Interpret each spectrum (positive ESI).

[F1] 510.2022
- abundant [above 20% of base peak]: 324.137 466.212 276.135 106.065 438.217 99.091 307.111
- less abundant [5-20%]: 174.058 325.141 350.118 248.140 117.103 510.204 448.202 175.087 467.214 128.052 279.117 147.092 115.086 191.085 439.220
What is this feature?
Tentative composition C22H32N5O7S+. RT = 2.8 min.
Peak formulas, by exact mass: 510.204: C22H32N5O7S+ (precursor); 466.212: C21H32N5O5S+ (loss of CO2); 448.202: C21H30N5O4S+ (loss of CH2O3); 438.217: C20H32N5O4S+ (loss of C2O3); 324.137: C15H22N3O3S+; 307.111: C15H19N2O3S+; 276.135: C14H18N3O3+; 248.140: C13H18N3O2+; 175.087: C10H11N2O+; 174.058: C7H12NO2S+; 147.092: C9H11N2+; 128.052: C6H10NS+; 117.103: C5H13N2O+; 115.086: C5H11N2O+; 106.065: C7H8N+; 99.091: C5H11N2+

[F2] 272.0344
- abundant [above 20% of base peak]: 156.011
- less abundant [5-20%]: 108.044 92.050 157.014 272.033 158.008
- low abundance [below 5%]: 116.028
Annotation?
Tentatively sulfamethizole, Cc1nnc(NS(=O)(=O)c2ccc(N)cc2)s1 (C9H10N4O2S2, [M+H]+). What was isolated is the M+1 isotope of that ion. RT = 2.8 min

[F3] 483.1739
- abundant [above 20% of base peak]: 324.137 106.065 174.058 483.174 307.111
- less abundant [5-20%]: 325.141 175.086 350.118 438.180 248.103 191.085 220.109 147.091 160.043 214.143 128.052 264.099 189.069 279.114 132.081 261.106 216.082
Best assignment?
By mass alone: 147.091 C9H11N2+, 132.081 C9H10N+, 106.065 C7H8N+. Formula: undetermined. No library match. RT = 2.8 min

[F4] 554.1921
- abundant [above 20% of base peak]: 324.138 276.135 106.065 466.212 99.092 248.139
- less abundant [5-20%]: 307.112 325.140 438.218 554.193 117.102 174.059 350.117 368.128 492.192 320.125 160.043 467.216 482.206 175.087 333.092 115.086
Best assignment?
Ion C23H32N5O9S+, likely [M+H]+ of C23H31N5O9S; structure open. Likely class: Carboxylic acids and derivatives. RT = 2.8 min.
Peak formulas, by exact mass: 554.193: C23H32N5O9S+ (precursor); 492.192: C22H30N5O6S+ (loss of CH2O3); 482.206: C21H32N5O6S+ (loss of C2O3); 466.212: C21H32N5O5S+ (loss of C2O4); 438.218: C20H32N5O4S+; 368.128: C16H22N3O5S+; 276.135: C14H18N3O3+; 248.139: C13H18N3O2+; 175.087: C10H11N2O+; 174.059: C7H12NO2S+; 160.043: C6H10NO2S+; 117.102: C5H13N2O+; 115.086: C5H11N2O+; 106.065: C7H8N+; 99.092: C5H11N2+
Candidates for C23H31N5O9S [M+H]+, with the chance of each: CCN(CCNC(=O)NC(C(=O)NC(C(=O)O)C1NC(C(=O)O)C(C)(C)S1)c1ccccc1)C(=O)C(=O)O: 28%; none of these: 72%

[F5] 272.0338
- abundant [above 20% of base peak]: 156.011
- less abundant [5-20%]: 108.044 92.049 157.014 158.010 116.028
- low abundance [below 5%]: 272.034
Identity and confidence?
Tentatively sulfamethizole, Cc1nnc(NS(=O)(=O)c2ccc(N)cc2)s1 (C9H10N4O2S2, [M+H]+). What was isolated is the M+1 isotope of that ion. RT = 2.8 min

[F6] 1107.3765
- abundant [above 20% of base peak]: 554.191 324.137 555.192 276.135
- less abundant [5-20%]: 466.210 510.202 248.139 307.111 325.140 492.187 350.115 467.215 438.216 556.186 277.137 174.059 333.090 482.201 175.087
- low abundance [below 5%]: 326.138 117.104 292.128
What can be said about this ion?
Tentative composition C46H63N10O18S2+. This ion alone may not settle the call. RT = 2.8 min.
Peak formulas, by exact mass: 175.087: C10H11N2O+; 174.059: C7H12NO2S+

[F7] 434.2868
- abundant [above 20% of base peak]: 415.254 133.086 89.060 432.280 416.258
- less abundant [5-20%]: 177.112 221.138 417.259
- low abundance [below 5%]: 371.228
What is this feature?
By mass alone: 89.060 C4H9O2+. Often a marker: 89.060 (polyethylene glycol unit); isomers are possible. Formula: undetermined. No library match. RT = 2.8 min

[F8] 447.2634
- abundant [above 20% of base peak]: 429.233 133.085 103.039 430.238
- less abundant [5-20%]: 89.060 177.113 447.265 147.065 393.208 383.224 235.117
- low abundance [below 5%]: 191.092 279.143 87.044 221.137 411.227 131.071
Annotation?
By mass alone: 103.039 C4H7O3+, 89.060 C4H9O2+. Formula: undetermined. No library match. RT = 2.8 min

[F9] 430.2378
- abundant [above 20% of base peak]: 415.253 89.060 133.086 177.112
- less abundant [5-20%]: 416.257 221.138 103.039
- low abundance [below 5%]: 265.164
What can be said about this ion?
By mass alone: 103.039 C4H7O3+, 89.060 C4H9O2+. Often a marker: 89.060 (polyethylene glycol unit); isomers are possible. Formula: undetermined. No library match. RT = 2.8 min

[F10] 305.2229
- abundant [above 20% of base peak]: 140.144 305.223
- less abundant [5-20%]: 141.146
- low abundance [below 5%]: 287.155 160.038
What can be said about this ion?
By mass alone: 140.144 C9H18N+. Ranked ion formulas (unconfirmed): C18H29N2O2+, score 0.25. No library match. RT = 2.8 min

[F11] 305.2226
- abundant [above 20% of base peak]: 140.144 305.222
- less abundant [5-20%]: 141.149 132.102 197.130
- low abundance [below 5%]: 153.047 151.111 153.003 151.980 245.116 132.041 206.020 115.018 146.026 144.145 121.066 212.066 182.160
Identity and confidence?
Tentative composition C18H29N2O2+. RT = 2.9 min.
Peak formulas, by exact mass: 305.222: C18H29N2O2+ (precursor); 151.111: C10H15O+; 140.144: C9H18N+; 132.102: C6H14NO2+
Candidates for C18H28N2O2 [M+H]+, with the chance of each: CCCCN1CCCCC1C(=O)Nc1c(C)cc(O)cc1C: 19%; CCCCN1CCCCC1C(=O)Nc1ccc(CO)cc1C (in silico): 3%; CCCCN1CCCCC1C(=O)Nc1cc(O)c(C)cc1C (in silico): 3%; none of these: 75%

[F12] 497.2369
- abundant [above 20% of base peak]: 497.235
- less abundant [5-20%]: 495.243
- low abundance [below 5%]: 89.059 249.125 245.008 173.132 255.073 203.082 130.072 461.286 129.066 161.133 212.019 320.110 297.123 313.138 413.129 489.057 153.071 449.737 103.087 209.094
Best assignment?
Precursor loses C12H20O10 to 173.132. By mass alone: 173.132 C13H17+, 103.087 C4H11N2O+, 89.059 C4H9O2+. Often a marker: 89.059 (polyethylene glycol unit); isomers are possible. Formula: undetermined. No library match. RT = 2.9 min

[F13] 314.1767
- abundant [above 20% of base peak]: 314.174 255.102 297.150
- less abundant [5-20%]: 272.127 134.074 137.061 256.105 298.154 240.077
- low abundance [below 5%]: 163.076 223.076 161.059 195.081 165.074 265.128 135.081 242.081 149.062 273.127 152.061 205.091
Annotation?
Tentative composition C19H24NO3+. RT = 2.9 min.
Peak formulas, by exact mass: 314.174: C19H24NO3+ (precursor); 272.127: C16H18NO3+ (loss of C3H6); 255.102: C16H15O3+ (loss of C3H9N); 163.076: C10H11O2+; 161.059: C10H9O2+; 135.081: C9H11O+

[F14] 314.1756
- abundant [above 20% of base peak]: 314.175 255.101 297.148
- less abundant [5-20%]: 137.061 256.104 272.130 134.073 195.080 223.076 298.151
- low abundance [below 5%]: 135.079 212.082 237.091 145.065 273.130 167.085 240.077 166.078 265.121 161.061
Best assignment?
Tentative composition C19H24NO3+. RT = 2.9 min.
Peak formulas, by exact mass: 297.148: C19H21O3+ (loss of NH3); 255.101: C16H15O3+ (loss of C3H9N); 237.091: C16H13O2+ (loss of C3H11NO); 195.080: C14H11O+; 167.085: C13H11+; 145.065: C10H9O+; 135.079: C9H11O+

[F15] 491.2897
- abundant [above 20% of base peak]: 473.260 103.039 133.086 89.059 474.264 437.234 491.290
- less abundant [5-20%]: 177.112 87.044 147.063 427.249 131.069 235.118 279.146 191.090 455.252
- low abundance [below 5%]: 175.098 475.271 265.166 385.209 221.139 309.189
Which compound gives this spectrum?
Tentative composition C28H44O5P+. This spectrum alone may not be enough to confirm it. RT = 2.9 min

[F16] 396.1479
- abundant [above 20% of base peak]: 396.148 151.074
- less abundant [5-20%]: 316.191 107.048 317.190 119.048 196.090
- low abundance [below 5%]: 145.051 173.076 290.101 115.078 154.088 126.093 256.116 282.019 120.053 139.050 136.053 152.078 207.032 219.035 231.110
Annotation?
Precursor loses SO3 to 316.191. By mass alone: 139.050 C6H7N2O2+. Formula: undetermined. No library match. RT = 2.9 min

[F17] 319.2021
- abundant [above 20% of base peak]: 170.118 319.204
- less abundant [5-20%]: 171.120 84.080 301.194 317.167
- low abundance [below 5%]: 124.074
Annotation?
Ranked ion formulas (unconfirmed): C18H27N2O3+, score 0.68. If right, neutral C18H26N2O3, [M+H]+. Assuming C18H27N2O3+: main product ions: 170.118 C9H16NO2+, 84.080 C5H10N+. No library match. RT = 3.0 min

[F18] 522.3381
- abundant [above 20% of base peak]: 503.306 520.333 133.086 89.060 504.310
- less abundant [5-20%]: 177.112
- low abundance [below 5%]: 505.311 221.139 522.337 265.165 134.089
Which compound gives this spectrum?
By mass alone: 89.060 C4H9O2+. Often a marker: 89.060 (polyethylene glycol unit); isomers are possible. Formula: undetermined. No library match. RT = 3.0 min

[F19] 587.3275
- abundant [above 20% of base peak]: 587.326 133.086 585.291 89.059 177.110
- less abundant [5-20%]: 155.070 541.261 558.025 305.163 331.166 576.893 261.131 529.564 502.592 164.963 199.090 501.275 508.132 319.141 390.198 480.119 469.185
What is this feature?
Tentative composition C26H51O14+. This scan alone may not settle the call. RT = 3.0 min

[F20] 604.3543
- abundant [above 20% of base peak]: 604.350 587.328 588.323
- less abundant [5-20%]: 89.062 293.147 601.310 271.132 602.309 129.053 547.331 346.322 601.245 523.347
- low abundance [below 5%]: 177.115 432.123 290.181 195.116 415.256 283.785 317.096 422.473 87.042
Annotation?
The ion is C26H54NO14+. This scan alone may not settle the call. RT = 3.0 min.
Peak formulas, by exact mass: 604.350: C26H54NO14+ (precursor); 588.323: C25H50NO14+ (loss of CH4); 587.328: C26H51O14+ (loss of NH3); 547.331: C24H51O13+ (loss of C2H3NO); 271.132: C17H19O3+; 195.116: C15H15+

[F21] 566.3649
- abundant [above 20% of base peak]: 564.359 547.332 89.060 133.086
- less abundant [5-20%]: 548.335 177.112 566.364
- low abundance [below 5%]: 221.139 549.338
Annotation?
By mass alone: 89.060 C4H9O2+. Often a marker: 89.060 (polyethylene glycol unit); isomers are possible. Formula: undetermined. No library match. RT = 3.0 min

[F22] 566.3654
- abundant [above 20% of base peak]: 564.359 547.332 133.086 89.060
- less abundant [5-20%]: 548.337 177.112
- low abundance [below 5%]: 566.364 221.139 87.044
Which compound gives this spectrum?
By mass alone: 89.060 C4H9O2+. Often a marker: 89.060 (polyethylene glycol unit); isomers are possible. Formula: undetermined. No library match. RT = 3.1 min

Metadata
Organism: Homo sapiens
Mass spectrometer: maXis impact HD
Study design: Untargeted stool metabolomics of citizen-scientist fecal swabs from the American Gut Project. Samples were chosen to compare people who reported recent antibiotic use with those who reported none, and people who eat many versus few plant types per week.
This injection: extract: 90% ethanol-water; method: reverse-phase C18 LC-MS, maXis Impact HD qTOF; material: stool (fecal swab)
Project: American Gut Phase 1 - Metabolomics
